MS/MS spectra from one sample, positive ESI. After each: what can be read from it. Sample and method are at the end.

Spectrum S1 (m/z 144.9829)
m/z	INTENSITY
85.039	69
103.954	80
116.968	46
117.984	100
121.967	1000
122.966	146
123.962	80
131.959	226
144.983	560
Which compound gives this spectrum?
Likely inorganic or metal-containing ion. Estimated probability 0.80. Observed at 12.3 min.

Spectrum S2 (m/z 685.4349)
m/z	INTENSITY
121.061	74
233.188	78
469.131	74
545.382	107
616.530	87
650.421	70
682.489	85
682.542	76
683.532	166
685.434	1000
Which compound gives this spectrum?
The ion is C42H63NaO4P+. Another ion of the same compound would help confirm this. Observed at 12.4 min.

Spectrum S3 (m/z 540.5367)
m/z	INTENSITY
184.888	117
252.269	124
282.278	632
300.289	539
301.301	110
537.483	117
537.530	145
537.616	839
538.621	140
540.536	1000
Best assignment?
Ion formula probably C34H70NO3+. A better scan would help confirm this. Observed at 12.4 min.

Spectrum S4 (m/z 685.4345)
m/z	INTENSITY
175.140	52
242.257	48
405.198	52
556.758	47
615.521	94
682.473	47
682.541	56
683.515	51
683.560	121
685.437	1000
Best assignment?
The ion is C42H63NaO4P+. Another ion of the same compound would help confirm this. Observed at 12.4 min.

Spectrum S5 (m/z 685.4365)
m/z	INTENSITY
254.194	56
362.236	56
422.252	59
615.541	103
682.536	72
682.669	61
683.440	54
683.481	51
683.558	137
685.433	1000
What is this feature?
Ion formula probably C42H63NaO4P+. Another ion of the same compound would help confirm this. Observed at 12.4 min.

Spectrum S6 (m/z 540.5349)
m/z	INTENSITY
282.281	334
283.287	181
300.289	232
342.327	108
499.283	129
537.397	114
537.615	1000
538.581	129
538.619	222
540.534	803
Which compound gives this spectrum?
Ion formula probably C34H70NO3+. Some main peaks are unassigned, so the spectrum may be mixed. Observed at 12.4 min.

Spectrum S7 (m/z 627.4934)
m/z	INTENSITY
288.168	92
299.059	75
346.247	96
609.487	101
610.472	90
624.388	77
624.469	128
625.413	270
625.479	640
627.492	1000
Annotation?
Losses from the precursor: NH3 to 610.472, H2O to 609.487. Observed at 12.4 min.

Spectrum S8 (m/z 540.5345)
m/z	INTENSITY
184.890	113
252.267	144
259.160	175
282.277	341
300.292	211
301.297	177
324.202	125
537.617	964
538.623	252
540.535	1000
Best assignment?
Ion formula probably C34H70NO3+. Some main peaks are unassigned, so the spectrum may be mixed. Observed at 12.4 min.

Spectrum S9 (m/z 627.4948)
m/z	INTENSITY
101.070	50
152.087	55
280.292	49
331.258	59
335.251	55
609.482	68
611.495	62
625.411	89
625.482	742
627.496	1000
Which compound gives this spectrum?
Ion formula probably C40H67O5+. A better scan would help confirm this. Observed at 12.4 min.

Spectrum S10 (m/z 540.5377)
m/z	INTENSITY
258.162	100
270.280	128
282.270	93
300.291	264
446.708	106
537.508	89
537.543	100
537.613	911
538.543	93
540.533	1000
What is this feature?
Ion formula probably C34H70NO3+. A better scan would help confirm this. Observed at 12.5 min.

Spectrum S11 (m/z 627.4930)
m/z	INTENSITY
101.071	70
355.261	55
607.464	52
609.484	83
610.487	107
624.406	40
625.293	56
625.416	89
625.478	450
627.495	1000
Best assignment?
Ion formula probably C38H68NaO5+. Another ion of the same compound would help confirm this. Observed at 12.5 min.

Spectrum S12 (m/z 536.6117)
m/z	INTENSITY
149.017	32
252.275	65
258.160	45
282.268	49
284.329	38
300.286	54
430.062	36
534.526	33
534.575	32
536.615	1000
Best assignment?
Ion formula probably C37H78N+. Observed at 12.5 min.

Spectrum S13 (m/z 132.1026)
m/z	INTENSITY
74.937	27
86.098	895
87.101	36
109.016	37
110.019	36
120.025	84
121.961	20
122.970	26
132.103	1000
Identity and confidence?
Ion formula probably C6H14NO2+. A better scan would help confirm this. Observed at 12.5 min.

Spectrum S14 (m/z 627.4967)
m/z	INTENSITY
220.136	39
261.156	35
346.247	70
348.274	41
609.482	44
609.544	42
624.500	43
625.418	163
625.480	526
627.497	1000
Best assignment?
Ion formula probably C38H68NaO5+. Another ion of the same compound would help confirm this. Observed at 12.5 min.

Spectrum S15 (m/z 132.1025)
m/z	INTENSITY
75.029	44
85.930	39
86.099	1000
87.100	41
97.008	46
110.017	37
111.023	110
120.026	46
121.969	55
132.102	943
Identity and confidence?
The ion is C6H14NO2+. A better scan would help confirm this. Observed at 12.5 min.

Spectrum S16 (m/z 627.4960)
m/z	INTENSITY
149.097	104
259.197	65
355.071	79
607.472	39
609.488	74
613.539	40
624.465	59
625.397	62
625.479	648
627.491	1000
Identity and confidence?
Losses from the precursor: H2O to 609.488. Low-mass fragments fit 149.097 C10H13O+. Candidate ion formulas, none certain: C35H67N2O7+, score 0.30. Observed at 12.5 min.

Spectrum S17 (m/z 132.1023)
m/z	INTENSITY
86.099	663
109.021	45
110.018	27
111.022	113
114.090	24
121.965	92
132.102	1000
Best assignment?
The ion is C6H14NO2+. A better scan would help confirm this. Observed at 12.6 min.

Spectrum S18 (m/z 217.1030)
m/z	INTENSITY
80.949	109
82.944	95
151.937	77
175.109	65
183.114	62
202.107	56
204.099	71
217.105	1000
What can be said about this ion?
Likely inorganic or metal-containing ion. A better scan would help confirm this. Estimated probability 0.68. Observed at 12.6 min.

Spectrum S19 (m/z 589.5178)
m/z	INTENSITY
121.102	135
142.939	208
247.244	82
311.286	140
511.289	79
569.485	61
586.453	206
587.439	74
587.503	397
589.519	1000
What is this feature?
Ion formula probably C38H69O4+. Observed at 12.6 min.

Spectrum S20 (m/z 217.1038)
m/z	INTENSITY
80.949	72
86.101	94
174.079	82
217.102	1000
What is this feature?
Likely inorganic or metal-containing ion. A better scan would help confirm this. Estimated probability 0.77. Observed at 12.6 min.

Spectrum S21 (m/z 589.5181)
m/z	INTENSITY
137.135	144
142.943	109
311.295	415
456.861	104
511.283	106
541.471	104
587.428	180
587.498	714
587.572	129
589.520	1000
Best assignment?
Ion formula probably C38H69O4+. Observed at 12.6 min.

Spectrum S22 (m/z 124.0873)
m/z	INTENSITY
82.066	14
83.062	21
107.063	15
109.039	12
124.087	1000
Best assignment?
Ion formula probably C6H10N3+. Observed at 12.6 min.

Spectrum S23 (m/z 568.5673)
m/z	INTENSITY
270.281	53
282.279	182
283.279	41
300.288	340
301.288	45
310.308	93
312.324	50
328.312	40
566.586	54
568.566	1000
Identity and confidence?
Ion formula probably C36H74NO3+. A better scan would help confirm this. Observed at 12.7 min.

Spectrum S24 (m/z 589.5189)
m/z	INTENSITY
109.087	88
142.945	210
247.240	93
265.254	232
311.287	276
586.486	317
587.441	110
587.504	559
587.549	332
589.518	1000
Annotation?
Ion formula probably C38H69O4+. Observed at 12.8 min.

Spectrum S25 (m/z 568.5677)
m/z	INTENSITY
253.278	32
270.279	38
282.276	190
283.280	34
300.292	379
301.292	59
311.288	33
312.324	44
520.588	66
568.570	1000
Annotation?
Tentatively the lipid Cer 36:0;O2 (C36H73NO3, [M+H]+). Estimated probability 0.58. Observed at 12.8 min.
Peak assignments: 568.570 C36H74NO3+ (precursor); 300.292 C18H38NO2+; 270.279 C17H36NO+

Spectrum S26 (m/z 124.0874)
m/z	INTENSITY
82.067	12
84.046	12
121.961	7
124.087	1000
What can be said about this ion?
Ion formula probably C6H10N3+. A better scan would help confirm this. Observed at 12.8 min.

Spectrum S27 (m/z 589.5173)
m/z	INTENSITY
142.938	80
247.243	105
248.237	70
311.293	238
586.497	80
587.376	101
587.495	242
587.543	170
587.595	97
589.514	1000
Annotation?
Not annotated. Observed at 12.8 min.

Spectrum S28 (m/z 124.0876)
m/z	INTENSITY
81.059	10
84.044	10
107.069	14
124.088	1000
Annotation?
The ion is C6H10N3+. A better scan would help confirm this. Observed at 12.8 min.

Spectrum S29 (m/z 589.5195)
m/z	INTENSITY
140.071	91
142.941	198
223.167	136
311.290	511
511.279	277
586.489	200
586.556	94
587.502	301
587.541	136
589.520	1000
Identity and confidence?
Ion formula probably C38H69O4+. A better scan would help confirm this. Observed at 12.8 min.

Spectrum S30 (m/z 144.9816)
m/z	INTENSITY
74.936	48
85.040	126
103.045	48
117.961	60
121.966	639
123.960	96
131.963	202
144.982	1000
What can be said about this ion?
Likely inorganic or metal-containing ion. Estimated probability 0.80. Observed at 12.8 min.

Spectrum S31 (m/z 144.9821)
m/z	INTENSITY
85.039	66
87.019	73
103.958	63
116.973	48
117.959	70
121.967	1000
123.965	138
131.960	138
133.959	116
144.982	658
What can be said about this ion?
Likely inorganic or metal-containing ion. Estimated probability 0.80. Observed at 12.8 min.

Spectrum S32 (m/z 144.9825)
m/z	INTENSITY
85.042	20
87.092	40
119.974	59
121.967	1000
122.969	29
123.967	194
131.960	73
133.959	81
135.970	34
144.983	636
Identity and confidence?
Likely inorganic or metal-containing ion. Estimated probability 0.80. Observed at 12.9 min.

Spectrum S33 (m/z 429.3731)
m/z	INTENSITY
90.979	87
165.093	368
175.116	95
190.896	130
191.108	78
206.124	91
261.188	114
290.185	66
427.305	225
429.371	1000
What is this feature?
The ion is C29H49O2+. A better scan would help confirm this. Observed at 12.9 min.

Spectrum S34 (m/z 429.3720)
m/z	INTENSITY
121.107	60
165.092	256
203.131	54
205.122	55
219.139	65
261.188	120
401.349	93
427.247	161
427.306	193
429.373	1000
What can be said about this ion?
The ion is C29H49O2+. Observed at 12.9 min.

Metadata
Source: Mus musculus
MS platform: maXis
Preparation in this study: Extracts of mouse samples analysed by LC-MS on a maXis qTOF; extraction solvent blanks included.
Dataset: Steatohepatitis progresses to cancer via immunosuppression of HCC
Tags: HCC, NAFLD, NASH
Repository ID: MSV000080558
